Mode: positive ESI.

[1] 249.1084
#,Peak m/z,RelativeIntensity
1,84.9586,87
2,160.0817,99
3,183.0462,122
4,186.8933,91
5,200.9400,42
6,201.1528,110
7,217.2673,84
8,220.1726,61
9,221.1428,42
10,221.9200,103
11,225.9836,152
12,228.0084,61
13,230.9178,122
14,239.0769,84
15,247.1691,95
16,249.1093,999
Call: Best ion formula, uncertain: C12H18NaO4+. This ion alone may not settle the call. Elutes at 5.8 min.

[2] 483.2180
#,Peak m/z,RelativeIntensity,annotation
1,95.0859,69,C7H11+
2,161.0918,73,C9H14NaO+
3,165.0728,47,C6H13O5+
4,175.0359,73,
5,177.0441,56,
6,177.1598,62,
7,207.0613,58,C9H12NaO4+
8,214.0354,83,
9,219.1738,165,C15H23O+
10,245.0716,66,
11,257.0648,94,C11H13O7+
12,272.0581,47,
13,285.0615,141,
14,289.0529,332,
15,303.0676,211,
16,318.0922,247,
17,347.0801,61,
18,397.0613,52,
19,435.1593,54,
20,439.2384,80,
21,441.2159,49,
22,450.1507,77,
23,452.1397,65,
24,453.1297,64,
25,480.1428,87,
26,480.1705,66,
27,481.1515,72,
28,483.2185,999,precursor
Call: Best ion formula, uncertain: C22H36NaO10+. This ion alone may not settle the call. Elutes at 3.3 min.

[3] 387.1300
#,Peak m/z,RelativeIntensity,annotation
1,101.0267,89,
2,119.0488,99,C8H7O+
3,147.0428,266,C9H7O2+
4,147.0758,89,
5,157.1000,103,C12H13+
6,164.0468,92,
7,167.0670,337,
8,175.0374,478,C10H7O3+
9,177.0569,163,
10,203.0631,89,
11,205.0459,131,C11H9O4+
12,207.0638,999,C11H11O4+
13,219.0996,124,C13H15O3+
14,242.0546,128,
15,256.1190,103,
16,267.1166,145,
17,267.1780,131,
18,285.0935,135,C13H17O7+
19,297.1778,99,
20,305.1320,110,
21,307.0039,92,
22,344.0042,128,
23,353.9956,96,
24,355.0221,110,
25,368.1229,113,
26,369.1090,135,
27,378.0923,142,
28,385.1167,191,
Call: Best ion formula, uncertain: C17H23O10+. Elutes at 3.4 min.

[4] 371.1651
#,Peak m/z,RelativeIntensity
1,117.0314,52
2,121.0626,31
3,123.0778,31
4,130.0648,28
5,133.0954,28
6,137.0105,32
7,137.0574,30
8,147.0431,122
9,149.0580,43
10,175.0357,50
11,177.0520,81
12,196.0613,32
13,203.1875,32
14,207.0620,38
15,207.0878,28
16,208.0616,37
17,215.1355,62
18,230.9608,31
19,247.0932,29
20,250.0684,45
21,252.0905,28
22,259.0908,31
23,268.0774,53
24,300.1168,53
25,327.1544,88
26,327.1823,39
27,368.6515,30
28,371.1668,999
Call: Low-mass fragments fit 130.0648 C9H8N+. Possible markers: 130.0648 (indole methylene). Elutes at 1.7 min.

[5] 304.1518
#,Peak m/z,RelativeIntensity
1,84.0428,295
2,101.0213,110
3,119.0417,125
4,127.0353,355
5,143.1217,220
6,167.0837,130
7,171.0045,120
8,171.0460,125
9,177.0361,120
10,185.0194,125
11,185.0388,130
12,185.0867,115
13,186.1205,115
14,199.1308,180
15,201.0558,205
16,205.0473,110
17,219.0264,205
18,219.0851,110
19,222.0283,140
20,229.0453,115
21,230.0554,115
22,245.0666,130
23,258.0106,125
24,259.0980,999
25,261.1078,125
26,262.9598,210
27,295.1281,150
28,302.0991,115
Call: Best ion formula, uncertain: C17H22NO4+. A better scan would help confirm this. Elutes at 0.4 min.

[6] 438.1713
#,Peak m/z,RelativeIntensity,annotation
1,88.0465,101,
2,97.0208,101,
3,132.0131,126,
4,147.0847,101,
5,162.9802,92,
6,175.0733,92,C11H11O2+
7,177.0525,101,C10H9O3+
8,186.0403,98,
9,204.0640,517,C11H10NO3+
10,205.0669,188,
11,226.0856,166,C14H12NO2+
12,228.0118,129,C8H6NO7+
13,229.0711,126,
14,238.0619,95,
15,238.1749,101,
16,245.0595,101,
17,258.1098,999,C15H16NO3+
18,259.1147,277,
19,271.0527,101,
20,274.0799,95,
21,276.1213,498,C15H18NO4+
22,278.1046,138,
23,297.0989,98,
24,317.0655,108,
25,322.9851,95,
26,367.0881,138,
27,435.6652,197,
28,438.1686,907,precursor
Call: Ion C21H28NO9+, likely [M+H]+ of C21H27NO9; structure open. A better scan would help confirm this. Elutes at 1.7 min.

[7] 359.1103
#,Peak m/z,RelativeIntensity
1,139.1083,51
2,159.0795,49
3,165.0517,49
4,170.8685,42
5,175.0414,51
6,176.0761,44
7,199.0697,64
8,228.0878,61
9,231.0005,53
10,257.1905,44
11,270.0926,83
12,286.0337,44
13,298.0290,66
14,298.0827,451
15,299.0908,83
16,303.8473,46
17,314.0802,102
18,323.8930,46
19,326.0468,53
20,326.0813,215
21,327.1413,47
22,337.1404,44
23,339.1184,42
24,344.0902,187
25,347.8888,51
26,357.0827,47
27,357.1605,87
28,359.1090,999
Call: Composition C19H19O7+; not identified further. A better scan would help confirm this. Elutes at 4.1 min.

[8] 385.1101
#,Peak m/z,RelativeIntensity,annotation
1,97.0254,30,
2,105.0322,124,C7H5O+
3,107.0468,68,C7H7O+
4,118.0850,68,
5,119.0513,38,
6,145.0290,212,
7,147.1641,35,
8,151.0594,34,
9,158.9505,39,
10,163.0064,36,
11,177.0528,999,C10H9O3+
12,178.0583,30,
13,185.0171,34,
14,185.0952,39,
15,187.0625,32,
16,224.1357,31,
17,229.0276,44,
18,237.0269,53,
19,251.0352,36,
20,253.2065,38,
21,288.0857,31,
22,329.0992,50,
23,339.0394,45,
24,340.1138,33,
25,367.0263,83,
26,369.1548,53,
27,383.0405,37,
28,383.1015,42,
Call: Best ion formula, uncertain: C17H21O10+. A better scan would help confirm this. Elutes at 1.5 min.

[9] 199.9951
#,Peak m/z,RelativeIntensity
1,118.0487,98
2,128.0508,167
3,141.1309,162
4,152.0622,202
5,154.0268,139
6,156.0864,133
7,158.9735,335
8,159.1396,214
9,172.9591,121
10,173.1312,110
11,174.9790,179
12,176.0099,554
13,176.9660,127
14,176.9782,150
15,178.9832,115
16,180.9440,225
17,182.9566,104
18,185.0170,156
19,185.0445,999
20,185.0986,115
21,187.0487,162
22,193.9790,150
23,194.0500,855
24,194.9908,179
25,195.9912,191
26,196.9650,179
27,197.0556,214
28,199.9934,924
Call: No annotation. Elutes at 5.8 min.

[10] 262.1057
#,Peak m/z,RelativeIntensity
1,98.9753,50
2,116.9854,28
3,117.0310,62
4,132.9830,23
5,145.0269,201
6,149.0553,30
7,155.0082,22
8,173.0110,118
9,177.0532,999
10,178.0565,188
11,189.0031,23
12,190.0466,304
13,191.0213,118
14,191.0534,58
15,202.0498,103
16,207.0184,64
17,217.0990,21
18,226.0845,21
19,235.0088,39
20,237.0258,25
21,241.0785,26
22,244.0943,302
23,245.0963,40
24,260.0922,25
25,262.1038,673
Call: Formula candidates: C14H16NO4+ 0.89. If right, neutral C14H15NO4, [M+H]+. Under C14H16NO4+: assigned ions: 244.0943 C14H14NO3+, 202.0498 C11H8NO3+, 190.0466 C10H8NO3+, 177.0532 C10H9O3+, 145.0269 C9H5O2+, 117.0310 C8H5O+. Losses from the precursor: H2O to 244.0943. Elutes at 1.8 min.

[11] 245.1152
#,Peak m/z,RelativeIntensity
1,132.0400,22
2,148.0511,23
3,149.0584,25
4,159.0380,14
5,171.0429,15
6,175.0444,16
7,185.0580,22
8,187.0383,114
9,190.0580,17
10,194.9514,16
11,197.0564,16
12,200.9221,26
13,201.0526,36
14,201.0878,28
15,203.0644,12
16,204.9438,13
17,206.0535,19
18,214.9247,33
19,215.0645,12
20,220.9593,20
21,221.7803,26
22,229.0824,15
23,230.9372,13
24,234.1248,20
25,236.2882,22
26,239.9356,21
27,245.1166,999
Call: Composition C15H17O3+; not identified further. A better scan would help confirm this. Elutes at 6.7 min.

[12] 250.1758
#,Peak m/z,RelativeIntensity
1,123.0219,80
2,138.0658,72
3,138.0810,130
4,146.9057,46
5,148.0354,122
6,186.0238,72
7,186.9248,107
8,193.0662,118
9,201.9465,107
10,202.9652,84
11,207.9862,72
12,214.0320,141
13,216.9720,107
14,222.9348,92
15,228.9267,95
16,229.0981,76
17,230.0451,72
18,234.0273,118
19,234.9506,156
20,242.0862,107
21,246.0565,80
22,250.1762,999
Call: Best ion formula, uncertain: C13H25NNaO2+. This ion alone may not settle the call. Some main peaks are unassigned, so the spectrum may be mixed. Elutes at 4.8 min.

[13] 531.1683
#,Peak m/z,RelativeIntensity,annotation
1,147.0419,119,C9H7O2+
2,150.0687,122,
3,173.0605,129,
4,175.0348,362,
5,177.0530,254,C10H9O3+
6,197.9193,108,
7,207.0628,999,C11H11O4+
8,208.0658,220,
9,213.0536,193,C13H9O3+
10,260.0807,115,
11,274.0613,152,
12,290.0526,176,
13,303.1160,112,
14,311.1509,119,
15,325.1236,135,C16H21O7+
16,334.0722,115,
17,335.0921,237,C13H19O10+
18,351.1148,217,
19,367.1211,152,C14H23O11+
20,369.1317,132,C21H21O6+
21,385.1211,257,C21H21O7+
22,432.8806,112,
23,500.1487,176,
24,501.1602,163,C22H29O13+ (CH2O lost)
25,511.1550,115,
26,513.1780,112,
27,528.1241,122,
28,531.1638,220,precursor
Call: Ion C23H31O14+, likely [M+H-H2O]+ of C23H32O15; structure open. A better scan would help confirm this. Elutes at 3.4 min.
Structure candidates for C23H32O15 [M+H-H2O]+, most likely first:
  Sibiricose A1, COc1cc(C=CC(=O)OCC2OC(OC3(CO)OC(CO)C(O)C3O)C(O)C(O)C2O)cc(OC)c1O: 0.29
  Sibiricose A6, COc1cc(C=CC(=O)OC2C(O)C(CO)OC2(CO)OC2OC(CO)C(O)C(O)C2O)cc(OC)c1O: 0.08
  none of these: 0.63

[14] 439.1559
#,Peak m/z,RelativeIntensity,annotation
1,85.0297,11,
2,111.0813,11,
3,133.0980,23,
4,134.1014,10,
5,153.0518,9,
6,173.0924,10,C10H14NaO+
7,175.1147,10,
8,191.1036,16,
9,201.0084,12,
10,243.0437,24,C8H12NaO7+
11,243.1749,9,
12,275.0990,9,
13,287.0349,106,
14,288.9035,10,
15,289.0524,34,
16,353.0444,11,C13H14NaO10+ (C6H14 lost)
17,353.1534,29,C16H26NaO7+ (C3H2O3 lost)
18,357.0447,14,
19,371.0676,13,
20,377.0546,14,
21,395.0788,13,
22,395.1655,177,C18H28NaO8+ (CO2 lost)
23,396.1699,33,
24,397.1652,16,
25,413.0804,22,
26,414.1604,11,
27,437.2176,19,
28,439.1567,999,precursor
Call: Best ion formula, uncertain: C19H28NaO10+. Elutes at 2.5 min.

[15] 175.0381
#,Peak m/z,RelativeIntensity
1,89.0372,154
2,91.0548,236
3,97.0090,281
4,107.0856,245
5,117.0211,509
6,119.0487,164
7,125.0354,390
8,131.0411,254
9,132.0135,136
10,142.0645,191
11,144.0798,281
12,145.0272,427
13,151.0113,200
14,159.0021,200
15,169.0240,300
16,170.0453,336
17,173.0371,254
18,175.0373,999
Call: Best ion formula, uncertain: C10H7O3+. Possibly formed in the source. Elutes at 2.0 min.

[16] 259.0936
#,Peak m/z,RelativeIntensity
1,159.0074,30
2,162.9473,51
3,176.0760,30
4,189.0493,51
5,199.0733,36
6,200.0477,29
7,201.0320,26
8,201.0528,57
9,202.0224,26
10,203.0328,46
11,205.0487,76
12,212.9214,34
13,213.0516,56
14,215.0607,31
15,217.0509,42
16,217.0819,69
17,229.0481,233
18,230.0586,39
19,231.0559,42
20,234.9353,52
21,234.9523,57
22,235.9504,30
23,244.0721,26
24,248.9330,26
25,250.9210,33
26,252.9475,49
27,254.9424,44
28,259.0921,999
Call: Best ion formula, uncertain: C13H16NaO4+. Elutes at 7.5 min.

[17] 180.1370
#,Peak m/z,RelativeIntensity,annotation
1,93.0689,63,C7H9+ (C4H9NO lost)
2,95.0851,21,C7H11+ (C4H7NO lost)
3,103.0543,27,C8H7+ (C3H11NO lost)
4,106.0445,19,
5,109.0291,17,
6,121.0247,18,
7,121.0626,286,C8H9O+ (C3H9N lost)
8,122.0679,25,
9,124.0704,27,
10,127.0416,30,
11,129.9748,16,
12,133.0524,42,
13,133.9939,39,
14,139.9588,19,
15,141.9594,12,
16,150.0285,44,
17,150.9704,27,
18,152.0685,70,
19,157.9742,23,
20,159.0342,35,
21,165.0096,17,
22,180.1373,999,precursor
Call: Best ion formula, uncertain: C11H18NO+. Elutes at 0.5 min.

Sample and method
Organism: Citrus sinensis
Instrument: maXis 4G
Preparation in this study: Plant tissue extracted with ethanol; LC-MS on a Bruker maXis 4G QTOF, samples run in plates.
Strain: Parson Brown
Hlb disease rating: 3
Health: Sick
Material: Roots
Genotype: rootstock: Sour Orange
Study: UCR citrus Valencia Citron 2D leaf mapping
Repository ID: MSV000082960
